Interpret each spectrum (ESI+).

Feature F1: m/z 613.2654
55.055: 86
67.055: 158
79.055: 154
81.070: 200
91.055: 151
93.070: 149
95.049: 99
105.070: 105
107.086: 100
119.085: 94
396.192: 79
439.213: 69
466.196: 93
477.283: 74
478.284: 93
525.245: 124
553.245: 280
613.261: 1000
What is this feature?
Neutral losses: C2H4O2 to 553.245. Low-mass fragments fit 119.085 C9H11+, 107.086 C8H11+, 105.070 C8H9+, 95.049 C6H7O+, 93.070 C7H9+, 91.055 C7H7+, 81.070 C6H9+, 79.055 C6H7+, 55.055 C4H7+. Commonly read as 91.055 (benzyl or tropylium), though other structures fit. Energy setting: 27.5.

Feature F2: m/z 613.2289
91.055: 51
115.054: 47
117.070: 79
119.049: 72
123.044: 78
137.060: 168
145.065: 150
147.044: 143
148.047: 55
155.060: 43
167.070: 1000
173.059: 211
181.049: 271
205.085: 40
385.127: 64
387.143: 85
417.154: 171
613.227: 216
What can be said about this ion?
Ion formula probably C32H37O12+. Class: Furanoid lignans. Energy setting: 27.5.
Fragment ions: 613.227 C32H37O12+ (precursor); 417.154 C22H25O8+; 387.143 C21H23O7+; 385.127 C21H21O7+; 205.085 C12H13O3+; 181.049 C9H9O4+; 173.059 C11H9O2+; 167.070 C9H11O3+; 147.044 C9H7O2+; 145.065 C10H9O+; 137.060 C8H9O2+; 123.044 C7H7O2+; 119.049 C8H7O+; 117.070 C9H9+; 115.054 C9H7+; 91.055 C7H7+

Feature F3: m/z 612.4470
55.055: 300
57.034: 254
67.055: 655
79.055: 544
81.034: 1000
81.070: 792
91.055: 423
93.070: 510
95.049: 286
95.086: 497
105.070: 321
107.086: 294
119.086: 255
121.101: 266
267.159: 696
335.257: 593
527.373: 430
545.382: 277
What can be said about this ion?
Ion C34H62NO8+, likely [M+NH4]+ of C34H58O8; structure open. Energy setting: 27.5.
Fragment ions: 545.382 C33H53O6+ (CH9NO2 lost); 527.373 C33H51O5+ (CH11NO3 lost); 335.257 C21H35O3+; 267.159 C15H23O4+; 121.101 C9H13+; 119.086 C9H11+; 107.086 C8H11+; 105.070 C8H9+; 95.086 C7H11+; 95.049 C6H7O+; 93.070 C7H9+; 91.055 C7H7+; 81.070 C6H9+; 81.034 C5H5O+; 79.055 C6H7+; 67.055 C5H7+; 57.034 C3H5O+; 55.055 C4H7+

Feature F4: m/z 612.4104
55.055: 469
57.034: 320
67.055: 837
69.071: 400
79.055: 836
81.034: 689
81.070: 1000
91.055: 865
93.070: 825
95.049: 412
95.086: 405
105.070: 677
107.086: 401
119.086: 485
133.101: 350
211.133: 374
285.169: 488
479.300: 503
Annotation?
Ion formula probably C33H58NO9+. Energy setting: 27.5.
Fragment ions: 479.300 C27H43O7+; 285.169 C15H25O5+; 211.133 C12H19O3+; 133.101 C10H13+; 119.086 C9H11+; 107.086 C8H11+; 105.070 C8H9+; 95.086 C7H11+; 95.049 C6H7O+; 93.070 C7H9+; 91.055 C7H7+; 81.070 C6H9+; 81.034 C5H5O+; 79.055 C6H7+; 69.071 C5H9+; 67.055 C5H7+; 57.034 C3H5O+; 55.055 C4H7+

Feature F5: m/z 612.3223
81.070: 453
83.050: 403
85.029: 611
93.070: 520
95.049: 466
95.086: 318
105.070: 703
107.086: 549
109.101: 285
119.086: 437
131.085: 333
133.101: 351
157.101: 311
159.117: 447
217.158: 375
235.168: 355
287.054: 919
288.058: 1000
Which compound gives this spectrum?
Ion C27H50NO14+, likely [M+NH4]+ of C27H46O14; structure open. Energy setting: 27.5.
Fragment ions: 287.054 C15H11O6+; 217.158 C15H21O+; 159.117 C12H15+; 157.101 C12H13+; 133.101 C10H13+; 131.085 C10H11+; 119.086 C9H11+; 109.101 C8H13+; 107.086 C8H11+; 105.070 C8H9+; 95.086 C7H11+; 95.049 C6H7O+; 93.070 C7H9+; 85.029 C4H5O2+; 83.050 C5H7O+; 81.070 C6H9+

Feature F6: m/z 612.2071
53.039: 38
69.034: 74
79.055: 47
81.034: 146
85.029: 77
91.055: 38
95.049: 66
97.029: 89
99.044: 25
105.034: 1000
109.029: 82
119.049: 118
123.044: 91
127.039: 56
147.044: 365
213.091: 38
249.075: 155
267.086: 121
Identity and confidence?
Ion C31H34NO12+, likely [M+NH4]+ of C31H30O12; structure open. Energy setting: 27.5.
Fragment ions: 267.086 C13H15O6+; 249.075 C13H13O5+; 147.044 C9H7O2+; 127.039 C6H7O3+; 123.044 C7H7O2+; 119.049 C8H7O+; 109.029 C6H5O2+; 105.034 C7H5O+; 97.029 C5H5O2+; 95.049 C6H7O+; 85.029 C4H5O2+; 81.034 C5H5O+; 79.055 C6H7+; 69.034 C4H5O+

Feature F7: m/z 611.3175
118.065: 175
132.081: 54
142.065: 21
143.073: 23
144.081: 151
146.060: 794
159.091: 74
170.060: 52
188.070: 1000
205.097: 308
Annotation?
Low-mass fragments fit 159.091 C10H11N2+, 144.081 C10H10N+, 132.081 C9H10N+, 118.065 C8H8N+. Formula candidates: C30H47N2O11+ (score 0.30, explains 98%). Energy setting: 27.5.

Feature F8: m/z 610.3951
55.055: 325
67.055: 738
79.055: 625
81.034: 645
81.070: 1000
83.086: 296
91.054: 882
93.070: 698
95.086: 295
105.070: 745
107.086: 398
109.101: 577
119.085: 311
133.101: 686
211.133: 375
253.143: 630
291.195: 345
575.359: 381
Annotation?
Ion C33H56NO9+, likely [M+NH4]+ of C33H52O9; structure open. Energy setting: 27.5.
Fragment ions: 575.359 C33H51O8+ (H2O + NH3 lost); 291.195 C18H27O3+; 253.143 C14H21O4+; 211.133 C12H19O3+; 133.101 C10H13+; 119.085 C9H11+; 109.101 C8H13+; 107.086 C8H11+; 105.070 C8H9+; 95.086 C7H11+; 93.070 C7H9+; 91.054 C7H7+; 83.086 C6H11+; 81.070 C6H9+; 81.034 C5H5O+; 79.055 C6H7+; 67.055 C5H7+; 55.055 C4H7+

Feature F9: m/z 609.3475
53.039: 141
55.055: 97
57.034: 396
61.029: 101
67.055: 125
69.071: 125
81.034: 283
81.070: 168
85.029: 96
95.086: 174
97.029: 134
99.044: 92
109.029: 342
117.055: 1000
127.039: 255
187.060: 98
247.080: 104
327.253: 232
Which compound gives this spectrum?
Ion C29H53O13+, likely [M+H]+ of C29H52O13; structure open. Energy setting: 27.5.
Fragment ions: 327.253 C19H35O4+; 187.060 C8H11O5+; 127.039 C6H7O3+; 117.055 C5H9O3+; 109.029 C6H5O2+; 99.044 C5H7O2+; 97.029 C5H5O2+; 95.086 C7H11+; 85.029 C4H5O2+; 81.070 C6H9+; 81.034 C5H5O+; 69.071 C5H9+; 67.055 C5H7+; 61.029 C2H5O2+; 57.034 C3H5O+; 55.055 C4H7+; 53.039 C4H5+

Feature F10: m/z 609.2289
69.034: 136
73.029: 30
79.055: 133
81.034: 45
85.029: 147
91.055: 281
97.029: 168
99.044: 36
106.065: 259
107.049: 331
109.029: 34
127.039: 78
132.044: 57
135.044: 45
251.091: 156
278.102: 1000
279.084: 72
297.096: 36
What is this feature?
Formula candidates: C28H37N2O13+ (score 0.50, explains 91%). Assuming C28H37N2O13+: fragment formulas: 278.102 C14H16NO5+, 251.091 C13H15O5+, 135.044 C8H7O2+, 132.044 C8H6NO+, 127.039 C6H7O3+, 107.049 C7H7O+, 106.065 C7H8N+, 97.029 C5H5O2+, 91.055 C7H7+, 85.029 C4H5O2+, 81.034 C5H5O+, 79.055 C6H7+, 69.034 C4H5O+. Energy setting: 27.5.

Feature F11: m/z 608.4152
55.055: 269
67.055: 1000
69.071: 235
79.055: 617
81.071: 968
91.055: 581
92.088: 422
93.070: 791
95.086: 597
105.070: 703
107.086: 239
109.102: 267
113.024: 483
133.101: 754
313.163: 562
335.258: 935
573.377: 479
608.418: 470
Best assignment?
Ion C34H58NO8+, likely [M+NH4]+ of C34H54O8; structure open. Energy setting: 27.5.
Fragment ions: 608.418 C34H58NO8+ (precursor); 335.258 C21H35O3+; 133.101 C10H13+; 113.024 C5H5O3+; 109.102 C8H13+; 107.086 C8H11+; 105.070 C8H9+; 95.086 C7H11+; 93.070 C7H9+; 91.055 C7H7+; 81.071 C6H9+; 79.055 C6H7+; 69.071 C5H9+; 67.055 C5H7+; 55.055 C4H7+

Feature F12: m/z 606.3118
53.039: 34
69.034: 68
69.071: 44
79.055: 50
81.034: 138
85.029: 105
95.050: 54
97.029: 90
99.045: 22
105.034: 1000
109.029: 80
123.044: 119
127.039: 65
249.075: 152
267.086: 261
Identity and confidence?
Ion formula probably C28H48NO13+. Energy setting: 27.5.
Fragment ions: 267.086 C13H15O6+; 249.075 C13H13O5+; 127.039 C6H7O3+; 123.044 C7H7O2+; 109.029 C6H5O2+; 105.034 C7H5O+; 97.029 C5H5O2+; 95.050 C6H7O+; 85.029 C4H5O2+; 81.034 C5H5O+; 79.055 C6H7+; 69.071 C5H9+; 69.034 C4H5O+

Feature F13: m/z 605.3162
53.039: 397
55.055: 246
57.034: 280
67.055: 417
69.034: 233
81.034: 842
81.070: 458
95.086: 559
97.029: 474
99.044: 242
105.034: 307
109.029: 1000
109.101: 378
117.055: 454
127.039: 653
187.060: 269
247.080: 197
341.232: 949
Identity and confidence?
Ion formula probably C29H49O13+. Energy setting: 27.5.
Fragment ions: 341.232 C19H33O5+; 187.060 C8H11O5+; 127.039 C6H7O3+; 117.055 C5H9O3+; 109.101 C8H13+; 109.029 C6H5O2+; 105.034 C7H5O+; 99.044 C5H7O2+; 97.029 C5H5O2+; 95.086 C7H11+; 81.070 C6H9+; 81.034 C5H5O+; 69.034 C4H5O+; 67.055 C5H7+; 57.034 C3H5O+; 55.055 C4H7+; 53.039 C4H5+

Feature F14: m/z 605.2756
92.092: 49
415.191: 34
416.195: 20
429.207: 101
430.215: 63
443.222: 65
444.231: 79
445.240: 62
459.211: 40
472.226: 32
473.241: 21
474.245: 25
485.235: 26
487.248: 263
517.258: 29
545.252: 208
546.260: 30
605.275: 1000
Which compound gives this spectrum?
Ion formula probably C36H37N4O5+. Energy setting: 27.5.

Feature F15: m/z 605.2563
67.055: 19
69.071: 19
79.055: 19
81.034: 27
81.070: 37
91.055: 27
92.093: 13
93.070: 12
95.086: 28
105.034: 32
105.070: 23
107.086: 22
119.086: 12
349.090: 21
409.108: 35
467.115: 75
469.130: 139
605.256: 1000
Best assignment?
Ion formula probably C29H42NaO12+. Energy setting: 27.5.
Fragment ions: 605.256 C29H42NaO12+ (precursor); 467.115 C19H24NaO12+; 349.090 C15H18NaO8+; 119.086 C9H11+; 107.086 C8H11+; 105.070 C8H9+; 105.034 C7H5O+; 95.086 C7H11+; 93.070 C7H9+; 91.055 C7H7+; 81.070 C6H9+; 81.034 C5H5O+; 79.055 C6H7+; 69.071 C5H9+; 67.055 C5H7+

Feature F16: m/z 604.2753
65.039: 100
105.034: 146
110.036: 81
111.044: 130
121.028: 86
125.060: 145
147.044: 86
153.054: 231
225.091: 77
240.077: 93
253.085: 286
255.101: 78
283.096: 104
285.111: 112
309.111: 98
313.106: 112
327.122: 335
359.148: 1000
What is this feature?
[M+NH4]+ of C31H38O11; a weak lead is COc1cc(C(O)C(CO)Oc2c(OC)cc(C3Oc4c(OC)cc(CCCO)cc4C3CO)cc2OC)ccc1O or something close to it. Energy setting: 27.5.
Fragment ions: 359.148 C20H23O6+; 327.122 C19H19O5+; 285.111 C17H17O4+; 283.096 C17H15O4+; 253.085 C16H13O3+; 225.091 C15H13O2+; 153.054 C8H9O3+; 147.044 C9H7O2+; 125.060 C7H9O2+; 121.028 C7H5O2+; 111.044 C6H7O2+; 105.034 C7H5O+; 65.039 C5H5+
Ranked candidates for C31H38O11 [M+NH4]+: COc1cc(C(O)C(CO)Oc2c(OC)cc(C3Oc4c(OC)cc(CCCO)cc4C3CO)cc2OC)ccc1O, p=15%; COc1ccc(C(O)C(CO)Oc2c(OC)cc(C3Oc4c(OC)cc(CCCO)cc4C3CO)cc2OC)cc1O, p=4%; not listed, p=81%

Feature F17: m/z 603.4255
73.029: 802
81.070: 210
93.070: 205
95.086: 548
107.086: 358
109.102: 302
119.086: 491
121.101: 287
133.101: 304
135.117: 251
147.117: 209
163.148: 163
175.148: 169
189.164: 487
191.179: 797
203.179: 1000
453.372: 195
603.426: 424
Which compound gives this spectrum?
Ion C36H59O7+, likely [M+H]+ of C36H58O7; structure open. Class: Prenol lipids. Energy setting: 27.5.
Fragment ions: 603.426 C36H59O7+ (precursor); 453.372 C31H49O2+; 203.179 C15H23+; 191.179 C14H23+; 189.164 C14H21+; 175.148 C13H19+; 163.148 C12H19+; 147.117 C11H15+; 135.117 C10H15+; 133.101 C10H13+; 121.101 C9H13+; 119.086 C9H11+; 109.102 C8H13+; 107.086 C8H11+; 95.086 C7H11+; 93.070 C7H9+; 81.070 C6H9+; 73.029 C3H5O2+

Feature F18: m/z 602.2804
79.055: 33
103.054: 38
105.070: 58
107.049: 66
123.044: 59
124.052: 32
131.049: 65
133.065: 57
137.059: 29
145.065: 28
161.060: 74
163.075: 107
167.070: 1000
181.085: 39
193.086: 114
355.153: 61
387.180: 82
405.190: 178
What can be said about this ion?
[M+NH4]+ of C28H40O13; a weak lead is COc1cc(CC(CO)C(COC2OC(CO)C(O)C(O)C2O)Cc2cc(OC)c(O)c(OC)c2)cc(OC)c1O or something close to it. Class: Lignan glycosides. Energy setting: 27.5.
Fragment ions: 405.190 C22H29O7+; 193.086 C11H13O3+; 167.070 C9H11O3+; 163.075 C10H11O2+; 161.060 C10H9O2+; 133.065 C9H9O+; 131.049 C9H7O+; 123.044 C7H7O2+; 107.049 C7H7O+; 105.070 C8H9+
Ranked candidates for C28H40O13 [M+NH4]+: COc1cc(CC(CO)C(COC2OC(CO)C(O)C(O)C2O)Cc2cc(OC)c(O)c(OC)c2)cc(OC)c1O, p=23%; COCC(Cc1cc(OC)c(O)c(OC)c1)C(COC1OC(CO)C(O)C(O)C1O)Cc1cc(O)c(O)c(OC)c1, p=4%; COc1cc(CC(CO)C(CO)Cc2cc(OC)c(OC3OC(CO)C(O)C(O)C3O)c(OC)c2)cc(OC)c1O, p=3%; not listed, p=70%

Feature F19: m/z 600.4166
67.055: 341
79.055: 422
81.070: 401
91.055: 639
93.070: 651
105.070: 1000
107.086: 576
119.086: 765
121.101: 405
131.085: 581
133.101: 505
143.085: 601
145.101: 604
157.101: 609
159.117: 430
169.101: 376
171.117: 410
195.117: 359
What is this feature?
Low-mass fragments fit 171.117 C13H15+, 159.117 C12H15+, 157.101 C12H13+, 145.101 C11H13+, 143.085 C11H11+, 133.101 C10H13+, 131.085 C10H11+, 121.101 C9H13+, 119.086 C9H11+, 107.086 C8H11+, 105.070 C8H9+, 93.070 C7H9+, 91.055 C7H7+, 81.070 C6H9+, 79.055 C6H7+, 67.055 C5H7+. Commonly read as 91.055 (benzyl or tropylium), though other structures fit. Energy setting: 27.5.

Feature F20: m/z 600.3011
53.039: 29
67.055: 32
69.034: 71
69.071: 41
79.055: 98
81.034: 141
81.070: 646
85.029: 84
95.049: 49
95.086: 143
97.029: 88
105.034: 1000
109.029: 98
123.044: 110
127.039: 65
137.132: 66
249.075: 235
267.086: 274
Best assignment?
Formula candidates: C29H46NO12+ (score 0.78, explains 98%). If right, neutral C29H42O12, [M+NH4]+. Assuming C29H46NO12+: main product ions: 267.086 C13H15O6+, 249.075 C13H13O5+, 137.132 C10H17+, 127.039 C6H7O3+, 123.044 C7H7O2+, 109.029 C6H5O2+, 105.034 C7H5O+, 97.029 C5H5O2+, 95.086 C7H11+, 95.049 C6H7O+, 85.029 C4H5O2+, 81.070 C6H9+, 81.034 C5H5O+, 79.055 C6H7+, 69.071 C5H9+, 69.034 C4H5O+. Energy setting: 27.5.

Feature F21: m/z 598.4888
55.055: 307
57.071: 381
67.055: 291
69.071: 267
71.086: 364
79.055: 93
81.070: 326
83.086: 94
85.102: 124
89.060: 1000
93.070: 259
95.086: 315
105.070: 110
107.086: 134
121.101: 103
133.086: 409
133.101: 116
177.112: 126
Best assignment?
Ion formula probably C31H68NO9+. This spectrum alone may not be enough to confirm it. Energy setting: 27.5.
Fragment ions: 133.101 C10H13+; 121.101 C9H13+; 107.086 C8H11+; 105.070 C8H9+; 95.086 C7H11+; 93.070 C7H9+; 85.102 C6H13+; 83.086 C6H11+; 81.070 C6H9+; 79.055 C6H7+; 71.086 C5H11+; 69.071 C5H9+; 67.055 C5H7+; 57.071 C4H9+; 55.055 C4H7+
Ranked candidates for C31H64O9 [M+NH4]+: CCCCCCCCCCCCCCCOCCOCCOCCOCCOCCOCCOCCOCCO, p=27%; CC(C)CCCC(C)CCCC(C)CCOCCOCCOCCOCCOCCOCCOCCOCCO, p=3%; not listed, p=70%

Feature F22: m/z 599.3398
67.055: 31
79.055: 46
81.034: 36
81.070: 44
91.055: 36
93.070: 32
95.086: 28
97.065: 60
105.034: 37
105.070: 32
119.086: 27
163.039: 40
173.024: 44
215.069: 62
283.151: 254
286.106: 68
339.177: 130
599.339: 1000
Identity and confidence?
Ion formula probably C29H52NaO11+. Energy setting: 27.5.
Fragment ions: 599.339 C29H52NaO11+ (precursor); 339.177 C16H28NaO6+; 283.151 C13H24NaO5+; 163.039 C9H7O3+; 119.086 C9H11+; 105.070 C8H9+; 105.034 C7H5O+; 97.065 C6H9O+; 95.086 C7H11+; 93.070 C7H9+; 91.055 C7H7+; 81.070 C6H9+; 81.034 C5H5O+; 79.055 C6H7+; 67.055 C5H7+

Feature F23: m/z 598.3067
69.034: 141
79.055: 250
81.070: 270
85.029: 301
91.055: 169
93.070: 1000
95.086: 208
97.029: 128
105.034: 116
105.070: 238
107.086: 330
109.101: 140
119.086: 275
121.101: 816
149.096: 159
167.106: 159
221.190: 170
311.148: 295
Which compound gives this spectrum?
Formula candidates: C26H48NO14+ (score 0.82, explains 94%). If right, neutral C26H44O14, [M+NH4]+. Assuming C26H48NO14+: fragments: 221.190 C15H25O+, 167.106 C10H15O2+, 149.096 C10H13O+, 121.101 C9H13+, 119.086 C9H11+, 109.101 C8H13+, 107.086 C8H11+, 105.070 C8H9+, 105.034 C7H5O+, 97.029 C5H5O2+, 95.086 C7H11+, 93.070 C7H9+, 91.055 C7H7+, 85.029 C4H5O2+, 81.070 C6H9+, 79.055 C6H7+, 69.034 C4H5O+. Energy setting: 27.5.

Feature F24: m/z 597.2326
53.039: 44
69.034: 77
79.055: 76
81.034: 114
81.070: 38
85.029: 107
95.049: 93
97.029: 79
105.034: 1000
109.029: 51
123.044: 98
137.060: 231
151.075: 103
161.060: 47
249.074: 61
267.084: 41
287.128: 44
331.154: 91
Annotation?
Formula candidates: C32H37O11+ (score 0.80, explains 89%). If right, neutral C32H36O11, [M+H]+. Assuming C32H37O11+: fragment formulas: 331.154 C19H23O5+, 287.128 C17H19O4+, 161.060 C10H9O2+, 151.075 C9H11O2+, 137.060 C8H9O2+, 123.044 C7H7O2+, 109.029 C6H5O2+, 105.034 C7H5O+, 97.029 C5H5O2+, 95.049 C6H7O+, 85.029 C4H5O2+, 81.034 C5H5O+, 79.055 C6H7+, 69.034 C4H5O+, 53.039 C4H5+. Energy setting: 27.5.

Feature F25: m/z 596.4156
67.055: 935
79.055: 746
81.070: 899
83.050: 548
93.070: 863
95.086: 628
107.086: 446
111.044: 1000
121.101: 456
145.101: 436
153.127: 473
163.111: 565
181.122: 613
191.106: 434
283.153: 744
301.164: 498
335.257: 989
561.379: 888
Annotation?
Ion formula probably C33H58NO8+. Energy setting: 27.5.
Fragment ions: 561.379 C33H53O7+ (H2O + NH3 lost); 335.257 C21H35O3+; 301.164 C15H25O6+; 283.153 C15H23O5+; 191.106 C12H15O2+; 181.122 C11H17O2+; 163.111 C11H15O+; 153.127 C10H17O+; 145.101 C11H13+; 121.101 C9H13+; 111.044 C6H7O2+; 107.086 C8H11+; 95.086 C7H11+; 93.070 C7H9+; 83.050 C5H7O+; 81.070 C6H9+; 79.055 C6H7+; 67.055 C5H7+

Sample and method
Source given for the study: Prunus persica
MS platform: Q Exactive
Dataset: Reference metabolome of Prunus persica, several tissues, redundant spectra removed
